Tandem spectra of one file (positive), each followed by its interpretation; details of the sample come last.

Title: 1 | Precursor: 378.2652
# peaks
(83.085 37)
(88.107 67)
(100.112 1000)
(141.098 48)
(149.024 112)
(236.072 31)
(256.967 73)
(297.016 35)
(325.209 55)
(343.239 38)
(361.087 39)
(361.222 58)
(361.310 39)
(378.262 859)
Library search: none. Tentative formulas, best first: C22H36NO4+ (score 0.32, explains 44%). Fragments with one fitting formula: 100.112 C6H14N+. Elutes at 323 s.

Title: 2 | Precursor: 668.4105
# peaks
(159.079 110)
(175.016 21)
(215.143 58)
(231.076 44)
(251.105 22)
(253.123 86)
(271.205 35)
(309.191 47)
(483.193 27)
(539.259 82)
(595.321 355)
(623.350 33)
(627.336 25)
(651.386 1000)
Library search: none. Tentative formulas, best first: C34H58N3O10+ (score 0.12, explains 90%); C32H59N3NaO10+ (score 0.11, explains 94%). Elutes at 326 s.

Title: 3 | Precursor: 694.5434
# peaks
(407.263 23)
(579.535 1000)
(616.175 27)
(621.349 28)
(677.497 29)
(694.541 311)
Ion formula C37H77NO8P+; adduct and structure open. Elutes at 327 s.

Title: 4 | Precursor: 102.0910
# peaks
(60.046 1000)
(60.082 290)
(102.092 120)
Tentative composition C5H12NO+. Elutes at 331 s.

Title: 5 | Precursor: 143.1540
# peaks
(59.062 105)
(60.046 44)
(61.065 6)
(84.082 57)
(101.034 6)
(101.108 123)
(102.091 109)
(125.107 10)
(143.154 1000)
Fragment formulas: 101.108 C5H13N2+, 84.082 C5H10N+. Ion C8H19N2+, likely [M+H]+ of C8H18N2; structure open. Elutes at 331 s.

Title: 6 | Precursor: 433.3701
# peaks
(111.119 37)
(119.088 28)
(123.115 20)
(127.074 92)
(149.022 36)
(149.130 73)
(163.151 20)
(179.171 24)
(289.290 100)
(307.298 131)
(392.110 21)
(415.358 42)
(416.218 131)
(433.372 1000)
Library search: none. No confident formula. Neutral losses: H2O to 415.358. Elutes at 331 s.

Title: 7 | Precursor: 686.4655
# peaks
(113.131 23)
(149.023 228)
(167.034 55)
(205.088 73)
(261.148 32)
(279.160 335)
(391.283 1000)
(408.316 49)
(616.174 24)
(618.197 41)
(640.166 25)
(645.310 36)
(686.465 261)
Tentative composition C40H64NO8+. Another ion of the same compound would help confirm this. (p = 0.62). Elutes at 332 s.

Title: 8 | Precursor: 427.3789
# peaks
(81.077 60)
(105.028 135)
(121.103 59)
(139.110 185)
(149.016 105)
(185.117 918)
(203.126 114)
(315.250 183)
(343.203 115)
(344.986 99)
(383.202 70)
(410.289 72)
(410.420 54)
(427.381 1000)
Fragments: 185.117 C10H17O3+, 139.110 C9H15O+. Ion C26H51O4+, likely [M+H]+ of C26H50O4; structure open. (p = 0.80). Elutes at 334 s.
Structure candidates for C26H50O4 [M+H]+, most likely first: bis (2ethylhexyl) sebacate, CCCCC(CC)COC(=O)CCCCCCCCC(=O)OCC(CC)CCCC 16% | Dioctyl sebacate, CCCCCCCCOC(=O)CCCCCCCCC(=O)OCCCCCCCC 12% | something else 72%

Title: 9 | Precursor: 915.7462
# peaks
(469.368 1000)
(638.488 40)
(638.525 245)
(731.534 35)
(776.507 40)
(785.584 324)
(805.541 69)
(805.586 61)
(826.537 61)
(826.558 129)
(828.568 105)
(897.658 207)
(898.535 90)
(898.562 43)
Ion C58H100NaO6+, likely [2M+Na]+ of C29H50O3; structure open. Another ion of the same compound would help confirm this. (p = 0.71). Elutes at 335 s.

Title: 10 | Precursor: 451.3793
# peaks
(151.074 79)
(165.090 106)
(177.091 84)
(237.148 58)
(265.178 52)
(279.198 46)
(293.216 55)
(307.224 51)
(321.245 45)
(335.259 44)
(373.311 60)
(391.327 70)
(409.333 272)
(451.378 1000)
Main product ions: 409.333 C25H45O4+, 177.091 C11H13O2+, 165.090 C10H13O2+. Tentative composition C28H51O4+. (p = 0.64). Elutes at 336 s.

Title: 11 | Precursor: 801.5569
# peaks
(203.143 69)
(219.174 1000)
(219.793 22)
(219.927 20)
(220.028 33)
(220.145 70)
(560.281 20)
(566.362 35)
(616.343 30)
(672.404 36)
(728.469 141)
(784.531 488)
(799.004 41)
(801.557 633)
Assigned ions: 784.531 C48H70N3O6+, 220.145 C12H18N3O+, 219.174 C15H23O+. Tentatively Irganox 3114, CC(C)(C)c1cc(Cn2c(=O)n(Cc3cc(C(C)(C)C)c(O)c(C(C)(C)C)c3)c(=O)n(Cc3cc(C(C)(C)C)c(O)c(C(C)(C)C)c3)c2=O)cc(C(C)(C)C)c1O (C48H69N3O6, [M+NH4]+). Class: Benzene and substituted derivatives. (p = 0.66). Elutes at 339 s.
Structure candidates for C48H69N3O6 [M+NH4]+, most likely first: Irganox 3114, CC(C)(C)c1cc(Cn2c(=O)n(Cc3cc(C(C)(C)C)c(O)c(C(C)(C)C)c3)c(=O)n(Cc3cc(C(C)(C)C)c(O)c(C(C)(C)C)c3)c2=O)cc(C(C)(C)C)c1O 66% | something else 34%

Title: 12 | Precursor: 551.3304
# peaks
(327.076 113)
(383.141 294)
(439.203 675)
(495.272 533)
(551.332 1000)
Main product ions: 439.203 C26H32O4P+, 383.141 C22H24O4P+, 327.076 C18H16O4P+. Ion C34H48O4P+, likely [M+H]+ of C34H47O4P; structure open. (p = 0.90). Elutes at 341 s.
Structure candidates for C34H47O4P [M+H]+, most likely first: bis(2,4-ditert-butylphenyl) phenyl phosphate, CC(C)(C)c1ccc(OP(=O)(Oc2ccccc2)Oc2ccc(C(C)(C)C)cc2C(C)(C)C)c(C(C)(C)C)c1 54% | something else 46%

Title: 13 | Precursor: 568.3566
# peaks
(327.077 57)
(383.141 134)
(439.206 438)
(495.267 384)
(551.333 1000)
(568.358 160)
Main product ions: 551.333 C34H48O4P+, 495.267 C30H40O4P+, 439.206 C26H32O4P+, 383.141 C22H24O4P+, 327.077 C18H16O4P+. Ion C34H51NO4P+, likely [M+NH4]+ of C34H47O4P; structure open. (p = 0.90). Elutes at 341 s.
Structure candidates for C34H47O4P [M+NH4]+, most likely first: bis(2,4-ditert-butylphenyl) phenyl phosphate, CC(C)(C)c1ccc(OP(=O)(Oc2ccccc2)Oc2ccc(C(C)(C)C)cc2C(C)(C)C)c(C(C)(C)C)c1 22% | CC(C)(C)c1ccc(OP(=O)(Oc2ccc(C(C)(C)C)cc2)Oc2ccc(C(C)(C)C)cc2C(C)(C)C)cc1 (in silico) 12% | something else 66%

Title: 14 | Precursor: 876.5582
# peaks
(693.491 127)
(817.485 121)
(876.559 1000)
Ion C50H80NNaO8P+, likely [M+Na]+ of C50H80NO8P; structure open. (p = 0.91). Elutes at 345 s.

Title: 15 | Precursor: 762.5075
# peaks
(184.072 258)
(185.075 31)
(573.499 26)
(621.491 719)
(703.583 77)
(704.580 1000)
Peaks explained: 621.491 C41H65O4+, 184.072 C5H15NO4P+. Ion formula C43H73NO8P+; adduct and structure open. Elutes at 349 s.

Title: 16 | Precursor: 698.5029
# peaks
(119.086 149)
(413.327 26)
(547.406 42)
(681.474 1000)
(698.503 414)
Peaks explained: 681.474 C42H65O7+, 119.086 C9H11+. Tentative composition C42H68NO7+. (p = 0.58). Elutes at 374 s.
Structure candidates for C42H64O7 [M+NH4]+, most likely first: CCCCCCCCCCCCCCCCCC(=O)OCC(O)C1OC(c2ccc(C)c(C)c2)OC2COC(c3ccc(C)c(C)c3)OC21 14% | something else 86%

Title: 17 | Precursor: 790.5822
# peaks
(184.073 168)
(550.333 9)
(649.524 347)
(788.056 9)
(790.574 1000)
Tentative composition C46H81NO7P+. Elutes at 387 s.

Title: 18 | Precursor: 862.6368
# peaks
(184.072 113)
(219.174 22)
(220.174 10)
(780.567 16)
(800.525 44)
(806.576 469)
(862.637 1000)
Assigned ions: 219.174 C15H23O+, 184.072 C5H15NO4P+. Tentative composition C50H89NO8P+. Elutes at 390 s.

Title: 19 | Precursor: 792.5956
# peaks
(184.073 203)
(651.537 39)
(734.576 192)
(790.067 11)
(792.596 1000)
Ion C46H83NO7P+, likely [M+H]+ of C46H82NO7P; structure open. (p = 0.84). Elutes at 392 s.

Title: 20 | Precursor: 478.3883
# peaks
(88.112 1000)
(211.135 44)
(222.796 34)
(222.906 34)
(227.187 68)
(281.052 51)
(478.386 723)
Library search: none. Tentative formulas, best first: C29H52NO4+ (score 0.15, explains 71%). Fragments with one fitting formula: 88.112 C5H14N+. Elutes at 393 s.

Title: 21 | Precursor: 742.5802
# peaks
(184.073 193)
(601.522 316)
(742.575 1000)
Peaks explained: 601.522 C39H69O4+, 184.073 C5H15NO4P+. Probably PC O-34:3, C42H80NO7P, as [M+H]+. (p = 0.78). Elutes at 396 s.

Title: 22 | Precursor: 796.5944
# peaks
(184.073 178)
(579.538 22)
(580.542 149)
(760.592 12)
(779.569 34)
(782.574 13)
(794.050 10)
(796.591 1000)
Peaks explained: 580.542 C40H70NO+, 579.538 C37H71O4+, 184.073 C5H15NO4P+. Tentative composition C45H83NO8P+. (p = 0.65). Elutes at 397 s.

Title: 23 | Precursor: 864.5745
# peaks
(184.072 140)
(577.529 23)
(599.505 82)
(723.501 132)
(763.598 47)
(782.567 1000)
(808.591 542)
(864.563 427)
Probably PS 40:3, C46H84NO10P, as [M+Na]+. Another ion of the same compound would help confirm this. (p = 0.90). Elutes at 401 s.

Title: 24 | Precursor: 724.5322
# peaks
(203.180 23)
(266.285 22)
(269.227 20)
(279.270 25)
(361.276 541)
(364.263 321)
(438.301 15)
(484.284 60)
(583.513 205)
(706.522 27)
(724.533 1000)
Fragment formulas: 583.513 C39H67O3+, 484.284 C25H43NO6P+. Tentatively the lipid PE O-36:5 (C41H74NO7P, [M+H]+). (p = 0.59). Elutes at 404 s.

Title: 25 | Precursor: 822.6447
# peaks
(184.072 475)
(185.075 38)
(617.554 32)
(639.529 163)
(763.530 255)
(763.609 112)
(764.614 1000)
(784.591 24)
Probably PC O-40:5, C48H88NO7P, as [M+H]+. (p = 0.77). Elutes at 430 s.

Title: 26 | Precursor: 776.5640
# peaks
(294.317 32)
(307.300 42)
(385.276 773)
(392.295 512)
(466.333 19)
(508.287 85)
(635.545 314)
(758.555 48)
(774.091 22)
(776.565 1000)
Main product ions: 307.300 C21H39O+, 294.317 C20H40N+. Tentatively the lipid PE O-40:7 (C45H78NO7P, [M+H]+). (p = 0.51). Elutes at 432 s.

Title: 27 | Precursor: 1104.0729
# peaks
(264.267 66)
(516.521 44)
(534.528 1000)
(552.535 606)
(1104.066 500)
Tentative composition C70H139N2O6+. Some main peaks are unassigned, so the spectrum may be mixed. Elutes at 435 s.

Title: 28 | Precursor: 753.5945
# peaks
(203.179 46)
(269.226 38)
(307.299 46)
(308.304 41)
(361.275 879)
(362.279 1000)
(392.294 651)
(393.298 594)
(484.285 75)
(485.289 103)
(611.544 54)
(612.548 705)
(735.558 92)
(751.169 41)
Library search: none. Tentative formulas, best first: C43H82N2O6P+ (score 0.08, explains 92%). Elutes at 439 s.

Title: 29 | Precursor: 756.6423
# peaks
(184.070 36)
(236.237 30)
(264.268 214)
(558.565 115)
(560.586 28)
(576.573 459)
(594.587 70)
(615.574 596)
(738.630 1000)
Peaks explained: 615.574 C41H75O3+, 576.573 C38H74NO2+. Ion formula C44H86NO8+; adduct and structure open. (p = 1.00). Elutes at 447 s.

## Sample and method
Sample origin: Mus musculus
Run details: treatment: high-fat diet, diet reversed to control; time: 24 weeks of age; material: plasma; strain: C57BL/6
Project: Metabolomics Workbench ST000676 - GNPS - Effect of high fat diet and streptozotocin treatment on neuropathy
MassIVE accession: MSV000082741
